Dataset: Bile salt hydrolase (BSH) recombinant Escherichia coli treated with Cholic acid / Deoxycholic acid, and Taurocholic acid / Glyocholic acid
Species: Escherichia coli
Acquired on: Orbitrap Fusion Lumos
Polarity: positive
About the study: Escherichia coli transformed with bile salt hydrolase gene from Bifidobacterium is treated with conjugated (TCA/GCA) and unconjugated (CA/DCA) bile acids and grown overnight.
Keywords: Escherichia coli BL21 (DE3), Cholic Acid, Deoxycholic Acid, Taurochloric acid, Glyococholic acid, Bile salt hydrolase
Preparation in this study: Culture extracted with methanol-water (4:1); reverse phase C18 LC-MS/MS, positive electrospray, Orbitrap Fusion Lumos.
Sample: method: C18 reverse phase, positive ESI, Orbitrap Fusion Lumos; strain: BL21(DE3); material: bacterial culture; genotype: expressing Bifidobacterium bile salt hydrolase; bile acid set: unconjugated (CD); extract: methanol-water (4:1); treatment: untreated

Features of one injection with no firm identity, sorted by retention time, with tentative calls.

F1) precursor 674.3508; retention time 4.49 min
m/z=130.050, intensity=6, annotation=C5H8NO3+
m/z=136.076, intensity=2
m/z=143.118, intensity=3
m/z=147.076, intensity=15, annotation=C5H11N2O3+
m/z=227.102, intensity=4, annotation=C10H15N2O4+
m/z=233.128, intensity=11, annotation=C13H17N2O2+
m/z=244.129, intensity=100, annotation=C10H18N3O4+
m/z=261.123, intensity=6, annotation=C14H17N2O3+
m/z=268.165, intensity=3
m/z=407.192, intensity=4
m/z=431.229, intensity=3
m/z=504.245, intensity=67, annotation=C24H34N5O7+
m/z=674.350, intensity=22, annotation=precursor
Annotation: [M+H]+ of C32H47N7O9; a weak lead is CC(N)C(=O)NC(C(=O)N1CCCC1C(=O)NC(Cc1ccc(O)cc1)C(=O)N1CCCC1C(=O)NC(CCC(N)=O)C(=O)O)C(C)C or something close to it.
Structure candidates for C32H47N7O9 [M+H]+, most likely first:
- CC(N)C(=O)NC(C(=O)N1CCCC1C(=O)NC(Cc1ccc(O)cc1)C(=O)N1CCCC1C(=O)NC(CCC(N)=O)C(=O)O)C(C)C (52%)
- other (48%)

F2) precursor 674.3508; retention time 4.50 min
m/z=130.050, intensity=7, annotation=C5H8NO3+
m/z=136.076, intensity=3
m/z=143.118, intensity=3
m/z=147.076, intensity=16, annotation=C5H11N2O3+
m/z=148.080, intensity=3
m/z=227.102, intensity=4, annotation=C10H15N2O4+
m/z=228.106, intensity=2
m/z=233.128, intensity=10, annotation=C13H17N2O2+
m/z=234.132, intensity=6
m/z=244.129, intensity=100, annotation=C10H18N3O4+
m/z=245.132, intensity=39
m/z=261.123, intensity=6, annotation=C14H17N2O3+
m/z=262.127, intensity=4
m/z=268.165, intensity=3
m/z=407.192, intensity=2
m/z=408.195, intensity=3
m/z=432.232, intensity=4
m/z=504.245, intensity=25, annotation=C24H34N5O7+
m/z=505.248, intensity=72, annotation=C19H35N7O9+•
Annotation: [M+H]+ of C32H47N7O9; a weak lead is CC(N)C(=O)NC(C(=O)N1CCCC1C(=O)NC(Cc1ccc(O)cc1)C(=O)N1CCCC1C(=O)NC(CCC(N)=O)C(=O)O)C(C)C or something close to it.
Structure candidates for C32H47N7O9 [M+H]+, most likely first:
- CC(N)C(=O)NC(C(=O)N1CCCC1C(=O)NC(Cc1ccc(O)cc1)C(=O)N1CCCC1C(=O)NC(CCC(N)=O)C(=O)O)C(C)C (35%)
- other (65%)

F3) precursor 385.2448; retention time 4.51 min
m/z=70.065, intensity=71, annotation=C4H8N+
m/z=71.068, intensity=19
m/z=86.096, intensity=13, annotation=C5H12N+
m/z=87.100, intensity=5
m/z=127.086, intensity=19, annotation=C6H11N2O+
m/z=128.090, intensity=8
m/z=155.081, intensity=15, annotation=C7H11N2O2+
m/z=156.085, intensity=9
m/z=169.133, intensity=5, annotation=C9H17N2O+
m/z=170.137, intensity=4
m/z=215.139, intensity=89, annotation=C10H19N2O3+
m/z=216.142, intensity=100
m/z=269.169, intensity=5
m/z=272.160, intensity=12, annotation=C12H22N3O4+
m/z=273.164, intensity=22
m/z=340.242, intensity=6
m/z=368.237, intensity=3
Annotation: Likely formula C18H32N4O5 ([M+H]+, ion C18H33N4O5+). Likely class: Polypeptides.
Structure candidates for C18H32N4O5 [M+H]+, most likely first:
- CC(C)CC(N)C(=O)NCC(=O)N1CCCC1C(=O)NC(C(=O)O)C(C)C (in silico) (6%)
- CCC(C)C(N)C(=O)NCC(=O)N1CCCC1C(=O)NC(C(=O)O)C(C)C (in silico) (4%)
- other (90%)

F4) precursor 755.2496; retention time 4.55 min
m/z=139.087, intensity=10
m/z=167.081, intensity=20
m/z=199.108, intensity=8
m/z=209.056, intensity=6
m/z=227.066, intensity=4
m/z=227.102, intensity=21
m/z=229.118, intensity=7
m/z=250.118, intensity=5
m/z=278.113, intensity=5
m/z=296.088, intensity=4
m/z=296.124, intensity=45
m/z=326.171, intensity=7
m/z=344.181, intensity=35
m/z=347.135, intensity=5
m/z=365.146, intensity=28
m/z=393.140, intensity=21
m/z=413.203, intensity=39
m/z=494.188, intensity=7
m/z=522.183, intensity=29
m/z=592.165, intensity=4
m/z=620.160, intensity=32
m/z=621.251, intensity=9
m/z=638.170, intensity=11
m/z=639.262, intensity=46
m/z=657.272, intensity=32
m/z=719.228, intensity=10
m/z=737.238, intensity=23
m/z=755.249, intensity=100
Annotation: Neutral losses: H2O to 737.238, 2 H2O to 719.228, H3PO4 to 657.272. By mass alone: 167.081 C8H11N2O2+, 139.087 C7H11N2O+. Candidate ion formulas, none certain: C27H44N6O17P+ (score 0.13, explains 100%).

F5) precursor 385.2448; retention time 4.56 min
m/z=70.065, intensity=70, annotation=C4H8N+
m/z=71.068, intensity=18
m/z=86.096, intensity=11, annotation=C5H12N+
m/z=87.100, intensity=4
m/z=127.086, intensity=17, annotation=C6H11N2O+
m/z=128.090, intensity=7
m/z=155.081, intensity=15, annotation=C7H11N2O2+
m/z=156.085, intensity=8
m/z=169.133, intensity=5, annotation=C9H17N2O+
m/z=170.137, intensity=4
m/z=171.113, intensity=2
m/z=215.139, intensity=87, annotation=C10H19N2O3+
m/z=216.142, intensity=100
m/z=269.169, intensity=4
m/z=272.160, intensity=12, annotation=C12H22N3O4+
m/z=273.164, intensity=21
m/z=340.242, intensity=6
m/z=368.237, intensity=3
Annotation: Likely formula C18H32N4O5 ([M+H]+, ion C18H33N4O5+).
Structure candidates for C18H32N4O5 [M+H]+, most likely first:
- CC(C)CC(N)C(=O)NCC(=O)N1CCCC1C(=O)NC(C(=O)O)C(C)C (in silico) (6%)
- CCC(C)C(N)C(=O)NCC(=O)N1CCCC1C(=O)NC(C(=O)O)C(C)C (in silico) (4%)
- other (90%)

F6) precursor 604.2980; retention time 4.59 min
m/z=84.044, intensity=1, annotation=C4H6NO+
m/z=91.054, intensity=2, annotation=C7H7+
m/z=98.060, intensity=1
m/z=116.071, intensity=9, annotation=C5H10NO2+
m/z=119.049, intensity=1
m/z=136.076, intensity=19, annotation=C8H10NO+
m/z=169.133, intensity=17, annotation=C9H17N2O+
m/z=181.097, intensity=1
m/z=197.128, intensity=11, annotation=C10H17N2O2+
m/z=201.123, intensity=2, annotation=C9H17N2O3+
m/z=209.092, intensity=1
m/z=227.103, intensity=16, annotation=C10H15N2O4+
m/z=229.118, intensity=3, annotation=C10H17N2O4+
m/z=233.128, intensity=13, annotation=C13H17N2O2+
m/z=245.113, intensity=3, annotation=C10H17N2O5+
m/z=261.123, intensity=18, annotation=C14H17N2O3+
m/z=293.113, intensity=1, annotation=C14H17N2O5+
m/z=298.176, intensity=1
m/z=326.171, intensity=17, annotation=C15H24N3O5+
m/z=342.181, intensity=5, annotation=C19H24N3O3+
m/z=344.181, intensity=2, annotation=C15H26N3O6+
m/z=360.192, intensity=10, annotation=C19H26N3O4+
m/z=390.166, intensity=1
m/z=441.234, intensity=5, annotation=C20H33N4O7+
m/z=461.239, intensity=5, annotation=C23H33N4O6+
m/z=489.234, intensity=33, annotation=C24H33N4O7+
m/z=507.245, intensity=1
m/z=604.297, intensity=100, annotation=precursor
Annotation: [M+H]+ of C29H41N5O9; probably beta-casochemotide-1, CC(C)C(NC(=O)C1CCCN1C(=O)C(N)Cc1ccc(O)cc1)C(=O)NC(CCC(=O)O)C(=O)N1CCCC1C(=O)O or a near isomer.
Structure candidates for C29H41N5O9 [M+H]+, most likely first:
- beta-casochemotide-1, CC(C)C(NC(=O)C1CCCN1C(=O)C(N)Cc1ccc(O)cc1)C(=O)NC(CCC(=O)O)C(=O)N1CCCC1C(=O)O (79%)
- other (21%)

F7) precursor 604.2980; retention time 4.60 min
m/z=116.071, intensity=27, annotation=C5H10NO2+
m/z=117.074, intensity=4
m/z=136.076, intensity=53, annotation=C8H10NO+
m/z=137.079, intensity=19
m/z=169.133, intensity=46, annotation=C9H17N2O+
m/z=170.137, intensity=19
m/z=197.128, intensity=27, annotation=C10H17N2O2+
m/z=198.132, intensity=14
m/z=227.102, intensity=39, annotation=C10H15N2O4+
m/z=228.106, intensity=20
m/z=229.118, intensity=8, annotation=C10H17N2O4+
m/z=230.122, intensity=4
m/z=233.128, intensity=28, annotation=C13H17N2O2+
m/z=234.132, intensity=21
m/z=245.113, intensity=7, annotation=C10H17N2O5+
m/z=261.123, intensity=37, annotation=C14H17N2O3+
m/z=262.127, intensity=31
m/z=326.171, intensity=31, annotation=C15H24N3O5+
m/z=327.174, intensity=29, annotation=C24H23O+
m/z=342.181, intensity=7, annotation=C19H24N3O3+
m/z=343.184, intensity=12, annotation=C14H25N5O5+•
m/z=360.192, intensity=14, annotation=C19H26N3O4+
m/z=361.195, intensity=24
m/z=441.234, intensity=5, annotation=C20H33N4O7+
m/z=442.237, intensity=12
m/z=462.242, intensity=12
m/z=489.234, intensity=22, annotation=C24H33N4O7+
m/z=490.237, intensity=100
Annotation: Composition C29H42N5O9+; not identified further.

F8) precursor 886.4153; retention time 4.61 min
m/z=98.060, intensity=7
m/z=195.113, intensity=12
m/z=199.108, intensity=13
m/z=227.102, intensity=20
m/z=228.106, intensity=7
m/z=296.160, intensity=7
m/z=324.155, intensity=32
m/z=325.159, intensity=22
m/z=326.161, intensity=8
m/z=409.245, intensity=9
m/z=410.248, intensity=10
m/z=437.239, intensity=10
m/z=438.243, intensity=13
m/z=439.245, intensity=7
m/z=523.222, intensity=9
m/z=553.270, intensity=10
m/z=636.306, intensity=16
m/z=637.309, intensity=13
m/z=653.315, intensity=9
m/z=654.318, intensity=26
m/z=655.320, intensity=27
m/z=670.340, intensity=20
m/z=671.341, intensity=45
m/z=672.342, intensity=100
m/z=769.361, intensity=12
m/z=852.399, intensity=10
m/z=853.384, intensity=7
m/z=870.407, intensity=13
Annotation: By mass alone: 98.060 C5H8NO+.

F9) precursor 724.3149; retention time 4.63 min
m/z=120.081, intensity=29, annotation=C8H10N+
m/z=121.085, intensity=7
m/z=157.098, intensity=12, annotation=C7H13N2O2+
m/z=167.082, intensity=12
m/z=171.077, intensity=6
m/z=185.093, intensity=18
m/z=186.096, intensity=6
m/z=189.088, intensity=7, annotation=C8H9N6+
m/z=207.114, intensity=9
m/z=208.117, intensity=6, annotation=C8H18NO5+
m/z=217.083, intensity=19, annotation=C9H9N6O+
m/z=218.086, intensity=6
m/z=235.109, intensity=9
m/z=253.120, intensity=13, annotation=C13H13N6+
m/z=288.120, intensity=9, annotation=C12H14N7O2+
m/z=314.151, intensity=8
m/z=315.155, intensity=10, annotation=C14H23N2O6+
m/z=332.163, intensity=6
m/z=437.206, intensity=54, annotation=C25H29N2O5+
m/z=438.209, intensity=100
m/z=473.210, intensity=6
m/z=508.243, intensity=7, annotation=C28H34N3O6+
m/z=509.246, intensity=20
m/z=584.257, intensity=7
m/z=602.268, intensity=28
m/z=619.275, intensity=6
m/z=620.279, intensity=47
m/z=707.311, intensity=15, annotation=C31H45N7O12+•
Annotation: Likely formula C31H45N7O13 ([M+H]+, ion C31H46N7O13+). This scan alone may not settle the call.

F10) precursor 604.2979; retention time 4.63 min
m/z=116.071, intensity=25, annotation=C5H10NO2+
m/z=117.074, intensity=8
m/z=136.076, intensity=48, annotation=C8H10NO+
m/z=137.079, intensity=24
m/z=169.133, intensity=43, annotation=C9H17N2O+
m/z=170.137, intensity=20
m/z=197.128, intensity=23, annotation=C10H17N2O2+
m/z=198.132, intensity=14
m/z=227.102, intensity=33, annotation=C10H15N2O4+
m/z=228.106, intensity=22
m/z=229.108, intensity=8
m/z=233.128, intensity=25, annotation=C13H17N2O2+
m/z=234.132, intensity=18
m/z=261.123, intensity=28, annotation=C14H17N2O3+
m/z=262.127, intensity=28
m/z=263.129, intensity=13
m/z=326.171, intensity=20, annotation=C15H24N3O5+
m/z=327.174, intensity=24, annotation=C24H23O+
m/z=328.176, intensity=21, annotation=C17H22N5O2+
m/z=343.184, intensity=8
m/z=360.192, intensity=10, annotation=C19H26N3O4+
m/z=361.195, intensity=13
m/z=362.198, intensity=17, annotation=C21H24N5O+
m/z=443.240, intensity=9
m/z=463.245, intensity=11, annotation=C27H33N3O4+•
m/z=489.234, intensity=10, annotation=C24H33N4O7+
m/z=490.238, intensity=31
m/z=491.240, intensity=100, annotation=C28H33N3O5+•
Annotation: [M+H]+ of C29H41N5O9; probably beta-casochemotide-1, CC(C)C(NC(=O)C1CCCN1C(=O)C(N)Cc1ccc(O)cc1)C(=O)NC(CCC(=O)O)C(=O)N1CCCC1C(=O)O or a near isomer.
Structure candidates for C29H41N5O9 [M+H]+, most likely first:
- beta-casochemotide-1, CC(C)C(NC(=O)C1CCCN1C(=O)C(N)Cc1ccc(O)cc1)C(=O)NC(CCC(=O)O)C(=O)N1CCCC1C(=O)O (72%)
- other (28%)

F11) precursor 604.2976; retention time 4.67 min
m/z=84.044, intensity=1
m/z=91.054, intensity=1
m/z=98.060, intensity=1
m/z=116.070, intensity=7, annotation=C5H10NO2+
m/z=119.049, intensity=1
m/z=136.076, intensity=16, annotation=C8H10NO+
m/z=169.133, intensity=14, annotation=C9H17N2O+
m/z=181.097, intensity=1
m/z=197.128, intensity=9, annotation=C10H17N2O2+
m/z=201.123, intensity=1
m/z=209.092, intensity=1
m/z=227.102, intensity=13, annotation=C10H15N2O4+
m/z=229.118, intensity=3, annotation=C10H17N2O4+
m/z=233.128, intensity=11, annotation=C13H17N2O2+
m/z=245.113, intensity=2, annotation=C10H17N2O5+
m/z=261.123, intensity=16, annotation=C14H17N2O3+
m/z=293.113, intensity=1
m/z=298.176, intensity=1
m/z=314.186, intensity=1
m/z=326.171, intensity=16, annotation=C15H24N3O5+
m/z=342.181, intensity=5, annotation=C19H24N3O3+
m/z=344.181, intensity=1
m/z=360.191, intensity=10, annotation=C19H26N3O4+
m/z=441.234, intensity=4, annotation=C20H33N4O7+
m/z=461.239, intensity=4, annotation=C23H33N4O6+
m/z=489.234, intensity=32, annotation=C24H33N4O7+
m/z=507.244, intensity=1
m/z=604.297, intensity=100, annotation=precursor
Annotation: [M+H]+ of C29H41N5O9; probably beta-casochemotide-1, CC(C)C(NC(=O)C1CCCN1C(=O)C(N)Cc1ccc(O)cc1)C(=O)NC(CCC(=O)O)C(=O)N1CCCC1C(=O)O or a near isomer.
Structure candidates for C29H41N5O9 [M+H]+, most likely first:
- beta-casochemotide-1, CC(C)C(NC(=O)C1CCCN1C(=O)C(N)Cc1ccc(O)cc1)C(=O)NC(CCC(=O)O)C(=O)N1CCCC1C(=O)O (79%)
- other (21%)

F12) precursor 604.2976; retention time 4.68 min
m/z=116.070, intensity=22, annotation=C5H10NO2+
m/z=117.074, intensity=4
m/z=136.076, intensity=44, annotation=C8H10NO+
m/z=137.079, intensity=13
m/z=169.133, intensity=37, annotation=C9H17N2O+
m/z=170.137, intensity=15
m/z=197.128, intensity=24, annotation=C10H17N2O2+
m/z=198.132, intensity=10
m/z=227.102, intensity=33, annotation=C10H15N2O4+
m/z=228.106, intensity=15
m/z=229.118, intensity=7, annotation=C10H17N2O4+
m/z=233.128, intensity=26, annotation=C13H17N2O2+
m/z=234.132, intensity=17
m/z=245.113, intensity=6, annotation=C10H17N2O5+
m/z=261.123, intensity=36, annotation=C14H17N2O3+
m/z=262.126, intensity=29
m/z=326.171, intensity=30, annotation=C15H24N3O5+
m/z=327.174, intensity=31, annotation=C24H23O+
m/z=342.181, intensity=9, annotation=C19H24N3O3+
m/z=343.184, intensity=12
m/z=360.191, intensity=13, annotation=C19H26N3O4+
m/z=361.195, intensity=24
m/z=441.234, intensity=4, annotation=C20H33N4O7+
m/z=442.237, intensity=12, annotation=C27H30N4O2+•
m/z=461.239, intensity=4
m/z=462.242, intensity=14
m/z=489.234, intensity=22, annotation=C24H33N4O7+
m/z=490.237, intensity=100
Annotation: Composition C29H42N5O9+; not identified further. Likely class: Polypeptides.

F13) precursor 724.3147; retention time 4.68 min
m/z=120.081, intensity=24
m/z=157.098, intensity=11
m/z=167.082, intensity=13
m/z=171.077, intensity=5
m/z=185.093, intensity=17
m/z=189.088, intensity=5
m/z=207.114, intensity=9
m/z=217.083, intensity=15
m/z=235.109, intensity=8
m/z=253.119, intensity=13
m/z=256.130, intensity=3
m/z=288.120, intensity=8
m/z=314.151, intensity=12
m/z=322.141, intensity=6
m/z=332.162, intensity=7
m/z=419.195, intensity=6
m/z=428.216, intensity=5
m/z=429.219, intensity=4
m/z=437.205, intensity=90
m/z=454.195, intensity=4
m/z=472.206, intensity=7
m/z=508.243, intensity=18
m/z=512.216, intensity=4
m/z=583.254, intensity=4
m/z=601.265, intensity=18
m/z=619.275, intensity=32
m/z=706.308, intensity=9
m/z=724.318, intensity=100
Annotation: Unassigned.

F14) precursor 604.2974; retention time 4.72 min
m/z=84.044, intensity=1
m/z=91.054, intensity=1
m/z=98.060, intensity=1
m/z=116.070, intensity=7, annotation=C5H10NO2+
m/z=119.049, intensity=1
m/z=136.076, intensity=16, annotation=C8H10NO+
m/z=169.133, intensity=15, annotation=C9H17N2O+
m/z=181.097, intensity=1
m/z=197.128, intensity=10, annotation=C10H17N2O2+
m/z=201.123, intensity=1
m/z=227.102, intensity=14, annotation=C10H15N2O4+
m/z=229.118, intensity=3, annotation=C10H17N2O4+
m/z=233.128, intensity=12, annotation=C13H17N2O2+
m/z=245.113, intensity=3, annotation=C10H17N2O5+
m/z=261.123, intensity=17, annotation=C14H17N2O3+
m/z=293.113, intensity=1, annotation=C14H17N2O5+
m/z=298.176, intensity=1
m/z=314.186, intensity=1
m/z=326.171, intensity=16, annotation=C15H24N3O5+
m/z=342.181, intensity=5, annotation=C19H24N3O3+
m/z=344.181, intensity=2, annotation=C15H26N3O6+
m/z=360.192, intensity=9, annotation=C19H26N3O4+
m/z=390.166, intensity=1
m/z=441.234, intensity=5, annotation=C20H33N4O7+
m/z=461.239, intensity=5, annotation=C23H33N4O6+
m/z=489.234, intensity=33, annotation=C24H33N4O7+
m/z=507.244, intensity=1
m/z=604.297, intensity=100, annotation=precursor
Annotation: [M+H]+ of C29H41N5O9; probably beta-casochemotide-1, CC(C)C(NC(=O)C1CCCN1C(=O)C(N)Cc1ccc(O)cc1)C(=O)NC(CCC(=O)O)C(=O)N1CCCC1C(=O)O or a near isomer. Likely class: Polypeptides.
Structure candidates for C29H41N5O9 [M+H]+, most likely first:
- beta-casochemotide-1, CC(C)C(NC(=O)C1CCCN1C(=O)C(N)Cc1ccc(O)cc1)C(=O)NC(CCC(=O)O)C(=O)N1CCCC1C(=O)O (79%)
- other (21%)

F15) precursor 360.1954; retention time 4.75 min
m/z=61.011, intensity=5, annotation=C2H5S+
m/z=70.065, intensity=55, annotation=C4H8N+
m/z=86.096, intensity=5, annotation=C5H12N+
m/z=104.053, intensity=25, annotation=C4H10NS+
m/z=132.102, intensity=3
m/z=181.097, intensity=5, annotation=C9H13N2O2+
m/z=183.149, intensity=3
m/z=201.106, intensity=12, annotation=C9H17N2OS+
m/z=229.100, intensity=12, annotation=C10H17N2O2S+
m/z=229.155, intensity=100, annotation=C11H21N2O3+
m/z=247.129, intensity=2
m/z=342.185, intensity=3
m/z=360.195, intensity=44, annotation=precursor
Annotation: Likely formula C16H29N3O4S ([M+H]+, ion C16H30N3O4S+). Likely class: Carboxylic acids and derivatives.
Structure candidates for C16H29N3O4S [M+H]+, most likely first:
- Met-Pro-Leu, CSCCC(N)C(=O)N1CCCC1C(=O)NC(CC(C)C)C(=O)O (20%)
- Met-Pro-Ile, CCC(C)C(NC(=O)C1CCCN1C(=O)C(N)CCSC)C(=O)O (17%)
- other (63%)

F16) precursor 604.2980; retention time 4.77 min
m/z=84.044, intensity=2, annotation=C4H6NO+
m/z=91.054, intensity=1
m/z=98.060, intensity=1
m/z=116.070, intensity=7, annotation=C5H10NO2+
m/z=119.049, intensity=1
m/z=126.055, intensity=1
m/z=136.076, intensity=16, annotation=C8H10NO+
m/z=169.133, intensity=13, annotation=C9H17N2O+
m/z=197.128, intensity=9, annotation=C10H17N2O2+
m/z=201.123, intensity=1, annotation=C9H17N2O3+
m/z=209.092, intensity=1
m/z=227.102, intensity=12, annotation=C10H15N2O4+
m/z=229.118, intensity=3, annotation=C10H17N2O4+
m/z=233.128, intensity=10, annotation=C13H17N2O2+
m/z=245.113, intensity=2, annotation=C10H17N2O5+
m/z=261.123, intensity=15, annotation=C14H17N2O3+
m/z=293.113, intensity=1
m/z=316.187, intensity=1
m/z=317.190, intensity=1, annotation=C23H25O+
m/z=326.171, intensity=14, annotation=C15H24N3O5+
m/z=342.181, intensity=4, annotation=C19H24N3O3+
m/z=344.181, intensity=1, annotation=C15H26N3O6+
m/z=360.192, intensity=9, annotation=C19H26N3O4+
m/z=441.234, intensity=4, annotation=C20H33N4O7+
m/z=461.239, intensity=4, annotation=C23H33N4O6+
m/z=489.234, intensity=30, annotation=C24H33N4O7+
m/z=507.245, intensity=1, annotation=C24H35N4O8+ (C5H7NO lost)
m/z=604.297, intensity=100, annotation=precursor
Annotation: [M+H]+ of C29H41N5O9; probably beta-casochemotide-1, CC(C)C(NC(=O)C1CCCN1C(=O)C(N)Cc1ccc(O)cc1)C(=O)NC(CCC(=O)O)C(=O)N1CCCC1C(=O)O or a near isomer.
Structure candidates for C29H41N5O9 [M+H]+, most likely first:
- beta-casochemotide-1, CC(C)C(NC(=O)C1CCCN1C(=O)C(N)Cc1ccc(O)cc1)C(=O)NC(CCC(=O)O)C(=O)N1CCCC1C(=O)O (72%)
- other (28%)

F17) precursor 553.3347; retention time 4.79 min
m/z=72.081, intensity=4, annotation=C4H10N+
m/z=86.096, intensity=4, annotation=C5H12N+
m/z=98.060, intensity=2
m/z=130.050, intensity=7, annotation=C5H8NO3+
m/z=147.076, intensity=17, annotation=C5H11N2O3+
m/z=169.133, intensity=2
m/z=183.149, intensity=8, annotation=C10H19N2O+
m/z=211.144, intensity=15, annotation=C11H19N2O2+
m/z=227.102, intensity=5, annotation=C10H15N2O4+
m/z=244.129, intensity=94, annotation=C10H18N3O4+
m/z=310.212, intensity=4
m/z=343.197, intensity=6, annotation=C15H27N4O5+
m/z=553.334, intensity=100, annotation=precursor
Annotation: [M+H]+ of C26H44N6O7; a weak lead is CC(C)CC(N)C(=O)N1CCCC1C(=O)NC(C(=O)N1CCCC1C(=O)NC(CCC(N)=O)C(=O)O)C(C)C or something close to it.
Structure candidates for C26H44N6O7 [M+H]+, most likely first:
- CC(C)CC(N)C(=O)N1CCCC1C(=O)NC(C(=O)N1CCCC1C(=O)NC(CCC(N)=O)C(=O)O)C(C)C (53%)
- CCC(C)C(N)C(=O)N1CCCC1C(=O)NC(C(=O)N1CCCC1C(=O)NC(CCC(N)=O)C(=O)O)C(C)C (in silico) (7%)
- other (40%)

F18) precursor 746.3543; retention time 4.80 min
m/z=84.081, intensity=16, annotation=C5H10N+
m/z=116.071, intensity=3
m/z=120.081, intensity=4, annotation=C8H10N+
m/z=129.103, intensity=15, annotation=C6H13N2O+
m/z=130.087, intensity=9, annotation=C6H12NO2+
m/z=147.113, intensity=12, annotation=C6H15N2O2+
m/z=167.082, intensity=14, annotation=C8H11N2O2+
m/z=185.093, intensity=14
m/z=195.077, intensity=5
m/z=217.135, intensity=43
m/z=218.138, intensity=12
m/z=226.156, intensity=21
m/z=233.096, intensity=8, annotation=C17H13O+
m/z=244.167, intensity=100
m/z=245.130, intensity=8
m/z=245.170, intensity=12
m/z=259.076, intensity=4
m/z=261.091, intensity=14
m/z=292.130, intensity=6, annotation=C15H14N7+
m/z=356.129, intensity=7, annotation=C16H18N7OS+
m/z=391.236, intensity=5
m/z=488.289, intensity=26
m/z=526.235, intensity=3
m/z=619.331, intensity=5
m/z=625.305, intensity=4, annotation=C33H45N4O6S+
m/z=682.359, intensity=19
m/z=684.365, intensity=38
m/z=730.362, intensity=18
Annotation: Likely formula C35H51N7O9S ([M+H]+, ion C35H52N7O9S+).
Structure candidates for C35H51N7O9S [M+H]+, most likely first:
- CS(=O)CCC(NC(=O)C1CCC(=O)N1)C(=O)N1CCCC1C(=O)NC(Cc1ccccc1)C(=O)N1CCCC1C(=O)NC(CCCCN)C(=O)O (in silico) (20%)
- other (80%)

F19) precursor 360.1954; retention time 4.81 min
m/z=61.011, intensity=6, annotation=C2H5S+
m/z=70.065, intensity=60, annotation=C4H8N+
m/z=86.096, intensity=6, annotation=C5H12N+
m/z=104.053, intensity=25, annotation=C4H10NS+
m/z=132.102, intensity=3
m/z=181.097, intensity=5, annotation=C9H13N2O2+
m/z=183.149, intensity=3
m/z=201.105, intensity=14, annotation=C9H17N2OS+
m/z=229.100, intensity=12, annotation=C10H17N2O2S+
m/z=229.154, intensity=100, annotation=C11H21N2O3+
m/z=342.184, intensity=3
m/z=360.195, intensity=48, annotation=precursor
Annotation: Likely formula C16H29N3O4S ([M+H]+, ion C16H30N3O4S+). Likely class: Carboxylic acids and derivatives.
Structure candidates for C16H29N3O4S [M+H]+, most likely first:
- Met-Pro-Leu, CSCCC(N)C(=O)N1CCCC1C(=O)NC(CC(C)C)C(=O)O (20%)
- Met-Pro-Ile, CCC(C)C(NC(=O)C1CCCN1C(=O)C(N)CCSC)C(=O)O (17%)
- other (63%)
